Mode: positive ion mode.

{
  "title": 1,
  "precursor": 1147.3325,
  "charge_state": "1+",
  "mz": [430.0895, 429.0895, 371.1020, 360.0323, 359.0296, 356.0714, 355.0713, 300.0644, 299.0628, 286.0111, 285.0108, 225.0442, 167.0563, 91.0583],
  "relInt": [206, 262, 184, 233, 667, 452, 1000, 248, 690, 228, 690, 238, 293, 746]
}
Likely siloxane background ion. It comes off at 8.9 min.

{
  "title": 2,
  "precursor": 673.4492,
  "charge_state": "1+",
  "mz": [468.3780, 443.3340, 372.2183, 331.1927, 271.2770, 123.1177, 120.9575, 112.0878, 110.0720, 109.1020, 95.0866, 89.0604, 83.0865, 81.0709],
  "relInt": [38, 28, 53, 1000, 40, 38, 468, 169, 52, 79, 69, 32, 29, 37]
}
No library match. Formula: undetermined. Low-mass fragments fit 112.0878 C5H10N3+, 110.0720 C5H8N3+, 109.1020 C8H13+, 95.0866 C7H11+. It comes off at 8.9 min.

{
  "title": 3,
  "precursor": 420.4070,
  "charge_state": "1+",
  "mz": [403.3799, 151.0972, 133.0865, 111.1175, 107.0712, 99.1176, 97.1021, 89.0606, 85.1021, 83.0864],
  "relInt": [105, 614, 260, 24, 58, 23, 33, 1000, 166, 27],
  "ann": ["C24H51O4+ (NH3 lost)", "C6H15O4+", "", "", "C4H11O3+", "", "", "", "C6H13+", ""]
}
[M+NH4]+ of C24H50O4; a weak lead is 2-[2-(2-octadecoxyethoxy)ethoxy]ethanol, CCCCCCCCCCCCCCCCCCOCCOCCOCCO or something close to it. Class: Organooxygen compounds. It comes off at 8.9 min.
Structure candidates for C24H50O4 [M+NH4]+, most likely first: 2-[2-(2-octadecoxyethoxy)ethoxy]ethanol, CCCCCCCCCCCCCCCCCCOCCOCCOCCO: 0.66 | CC(C)CCCCCCCCCCCCCCCOCCOCCOCCO (in silico): 0.03 | other: 0.31

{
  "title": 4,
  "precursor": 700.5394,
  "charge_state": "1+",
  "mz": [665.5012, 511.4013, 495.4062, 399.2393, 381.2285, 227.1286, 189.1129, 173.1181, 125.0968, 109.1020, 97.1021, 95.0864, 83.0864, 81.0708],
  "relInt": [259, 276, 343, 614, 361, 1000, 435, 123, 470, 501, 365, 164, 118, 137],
  "ann": ["C39H69O8+ (H2O + NH3 lost)", "C30H55O6+", "C30H55O5+", "C21H35O7+", "C21H33O6+", "C12H19O4+", "C9H17O4+", "C9H17O3+", "C8H13O+", "C8H13+", "C7H13+", "C7H11+", "C6H11+", "C6H9+"]
}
Ion formula probably C39H74NO9+. It comes off at 8.9 min.

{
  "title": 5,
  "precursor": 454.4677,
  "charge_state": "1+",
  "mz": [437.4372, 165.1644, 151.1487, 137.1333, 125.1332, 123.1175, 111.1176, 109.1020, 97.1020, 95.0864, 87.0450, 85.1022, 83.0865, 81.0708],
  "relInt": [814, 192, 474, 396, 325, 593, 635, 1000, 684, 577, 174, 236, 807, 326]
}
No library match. Formula: undetermined. Low-mass fragments fit 165.1644 C12H21+, 151.1487 C11H19+, 137.1333 C10H17+, 125.1332 C9H17+, 123.1175 C9H15+, 111.1176 C8H15+, 109.1020 C8H13+, 97.1020 C7H13+, 95.0864 C7H11+, 87.0450 C4H7O2+, 85.1022 C6H13+, 83.0865 C6H11+, 81.0708 C6H9+. It comes off at 9.0 min.

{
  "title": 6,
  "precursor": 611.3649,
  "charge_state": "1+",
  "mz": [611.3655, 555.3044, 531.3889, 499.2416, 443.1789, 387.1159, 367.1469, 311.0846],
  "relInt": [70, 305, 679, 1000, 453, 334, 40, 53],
  "ann": ["precursor", "C36H44O3P+ (C4H8 lost)", "", "C32H36O3P+", "C28H28O3P+", "C24H20O3P+", "", "C18H16O3P+"]
}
Ion formula probably C40H52O3P+. Class: Benzene and substituted derivatives. It comes off at 9.0 min.
Structure candidates for C40H51O3P [M+H]+, most likely first: CC(C)(C)c1ccc(OP(Oc2ccc(-c3ccccc3)cc2)Oc2ccc(C(C)(C)C)cc2C(C)(C)C)c(C(C)(C)C)c1 (in silico): 0.10 | other: 0.90

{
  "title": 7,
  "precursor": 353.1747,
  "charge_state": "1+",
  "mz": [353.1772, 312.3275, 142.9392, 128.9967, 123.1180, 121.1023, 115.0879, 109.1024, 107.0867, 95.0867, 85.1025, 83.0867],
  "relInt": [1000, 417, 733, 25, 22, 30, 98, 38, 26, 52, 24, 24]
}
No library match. Formula: undetermined. Low-mass fragments fit 115.0879 C5H11N2O+, 109.1024 C8H13+. It comes off at 9.0 min.

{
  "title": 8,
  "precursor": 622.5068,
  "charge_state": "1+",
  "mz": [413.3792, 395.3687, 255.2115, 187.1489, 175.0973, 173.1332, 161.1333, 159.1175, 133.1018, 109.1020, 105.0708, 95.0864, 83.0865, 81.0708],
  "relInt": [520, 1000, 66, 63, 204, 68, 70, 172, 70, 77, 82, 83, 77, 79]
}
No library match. Candidate ion formulas, none certain: C37H68NO6+ (85% of fragment height). Top candidate: [M+NH4]+ of C37H64O6. Assuming C37H68NO6+: fragment formulas: 413.3792 C29H49O+, 255.2115 C19H27+, 187.1489 C14H19+, 175.0973 C8H15O4+, 173.1332 C13H17+, 161.1333 C12H17+, 159.1175 C12H15+, 133.1018 C10H13+, 109.1020 C8H13+, 105.0708 C8H9+, 95.0864 C7H11+, 83.0865 C6H11+, 81.0708 C6H9+. It comes off at 9.0 min.

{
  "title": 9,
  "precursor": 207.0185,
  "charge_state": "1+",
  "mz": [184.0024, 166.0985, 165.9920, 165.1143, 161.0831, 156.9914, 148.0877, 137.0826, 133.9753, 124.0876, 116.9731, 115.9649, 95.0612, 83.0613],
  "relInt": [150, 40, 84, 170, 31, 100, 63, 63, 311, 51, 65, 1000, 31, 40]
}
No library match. Formula: undetermined. It comes off at 9.0 min.

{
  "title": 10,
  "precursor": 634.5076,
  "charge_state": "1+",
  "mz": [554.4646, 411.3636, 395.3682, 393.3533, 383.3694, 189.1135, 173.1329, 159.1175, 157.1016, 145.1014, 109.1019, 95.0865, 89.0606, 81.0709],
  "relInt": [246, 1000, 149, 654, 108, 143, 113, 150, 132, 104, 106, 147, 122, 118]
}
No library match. Formula: undetermined. Low-mass fragments fit 173.1329 C13H17+, 159.1175 C12H15+, 157.1016 C12H13+, 145.1014 C11H13+, 109.1019 C8H13+, 95.0865 C7H11+, 89.0606 C4H9O2+, 81.0709 C6H9+. It comes off at 9.1 min.

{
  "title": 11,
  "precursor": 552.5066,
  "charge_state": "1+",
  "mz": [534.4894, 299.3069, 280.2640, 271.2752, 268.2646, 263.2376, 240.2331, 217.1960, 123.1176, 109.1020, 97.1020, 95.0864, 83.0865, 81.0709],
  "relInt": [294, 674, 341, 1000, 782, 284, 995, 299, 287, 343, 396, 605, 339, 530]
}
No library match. Formula: undetermined. Low-mass fragments fit 123.1176 C9H15+, 109.1020 C8H13+, 97.1020 C7H13+, 95.0864 C7H11+, 83.0865 C6H11+, 81.0709 C6H9+. It comes off at 9.1 min.

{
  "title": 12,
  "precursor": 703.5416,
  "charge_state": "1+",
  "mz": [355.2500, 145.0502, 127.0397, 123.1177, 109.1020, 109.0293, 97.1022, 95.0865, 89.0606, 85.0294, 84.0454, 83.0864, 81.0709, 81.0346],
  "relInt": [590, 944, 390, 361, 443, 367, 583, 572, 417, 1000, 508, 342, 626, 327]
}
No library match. Formula: undetermined. Low-mass fragments fit 127.0397 C6H7O3+, 123.1177 C9H15+, 109.1020 C8H13+, 109.0293 C6H5O2+, 97.1022 C7H13+, 95.0865 C7H11+, 89.0606 C4H9O2+, 85.0294 C4H5O2+, 84.0454 C4H6NO+, 83.0864 C6H11+, 81.0709 C6H9+, 81.0346 C5H5O+. Commonly read as 89.0606 (polyethylene glycol unit), 84.0454 (glutamate or glutamine fragment), though other structures fit. It comes off at 9.2 min.

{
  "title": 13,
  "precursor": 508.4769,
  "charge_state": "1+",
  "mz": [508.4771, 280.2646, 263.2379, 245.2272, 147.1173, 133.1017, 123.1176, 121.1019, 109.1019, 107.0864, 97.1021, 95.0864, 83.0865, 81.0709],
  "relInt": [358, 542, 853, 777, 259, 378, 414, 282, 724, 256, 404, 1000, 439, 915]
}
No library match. Formula: undetermined. Low-mass fragments fit 147.1173 C11H15+, 133.1017 C10H13+, 123.1176 C9H15+, 121.1019 C9H13+, 109.1019 C8H13+, 107.0864 C8H11+, 97.1021 C7H13+, 95.0864 C7H11+, 83.0865 C6H11+, 81.0709 C6H9+. It comes off at 9.2 min.

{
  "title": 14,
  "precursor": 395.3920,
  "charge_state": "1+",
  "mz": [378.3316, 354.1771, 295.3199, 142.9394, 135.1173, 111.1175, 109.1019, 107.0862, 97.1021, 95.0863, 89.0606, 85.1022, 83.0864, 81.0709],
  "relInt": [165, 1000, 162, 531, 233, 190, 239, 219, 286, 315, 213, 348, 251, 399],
  "ann": ["", "", "", "", "C10H15+", "C8H15+", "C8H13+", "C8H11+", "C7H13+", "C7H11+", "", "C6H13+", "C6H11+", "C6H9+"]
}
Ion formula C26H51O2+; adduct and structure open. Class: Fatty Acyls. It comes off at 9.2 min.

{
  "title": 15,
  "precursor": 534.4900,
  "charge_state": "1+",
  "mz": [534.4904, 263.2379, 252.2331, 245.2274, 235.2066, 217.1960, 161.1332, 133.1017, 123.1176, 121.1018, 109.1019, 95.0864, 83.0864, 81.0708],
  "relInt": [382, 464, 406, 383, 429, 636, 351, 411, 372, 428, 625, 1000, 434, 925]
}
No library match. Candidate ion formulas, none certain: C34H64NO3+ (100% of fragment height). Assuming C34H64NO3+: fragments: 263.2379 C18H31O+, 252.2331 C16H30NO+, 245.2274 C18H29+, 235.2066 C16H27O+, 217.1960 C16H25+, 161.1332 C12H17+, 133.1017 C10H13+, 123.1176 C9H15+, 121.1018 C9H13+, 109.1019 C8H13+, 95.0864 C7H11+, 83.0864 C6H11+, 81.0708 C6H9+. It comes off at 9.2 min.

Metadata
The study covers: Epicoccum, Bacillus
Acquired on: Q Exactive
Preparation in this study: Crude extracts of 1 L cultures grown for 1 week; analysed on a Q Exactive mass spectrometer.
Run details: material: crude extract of culture; time: 1 week
Project: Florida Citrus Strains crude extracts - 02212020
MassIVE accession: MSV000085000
